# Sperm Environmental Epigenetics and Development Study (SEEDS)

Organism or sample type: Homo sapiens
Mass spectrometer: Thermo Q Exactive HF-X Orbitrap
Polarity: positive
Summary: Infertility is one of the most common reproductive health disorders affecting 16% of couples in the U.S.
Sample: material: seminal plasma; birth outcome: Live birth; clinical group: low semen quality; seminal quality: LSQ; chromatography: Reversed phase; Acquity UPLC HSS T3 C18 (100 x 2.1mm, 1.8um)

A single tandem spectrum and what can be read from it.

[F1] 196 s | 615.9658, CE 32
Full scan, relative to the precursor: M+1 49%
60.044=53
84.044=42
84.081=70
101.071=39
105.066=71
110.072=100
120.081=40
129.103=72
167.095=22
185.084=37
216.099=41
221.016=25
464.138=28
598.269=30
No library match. Formula: undetermined. Small ions: 120.081 C8H10N+, 110.072 C5H8N3+, 105.066 C3H9N2O2+, 101.071 C4H9N2O+, 84.081 C5H10N+, 84.044 C4H6NO+, 60.044 C2H6NO+. Commonly read as 120.081 (phenylalanine immonium), 110.072 (histidine immonium), 84.081 (lysine or pipecolate immonium), though other structures fit.
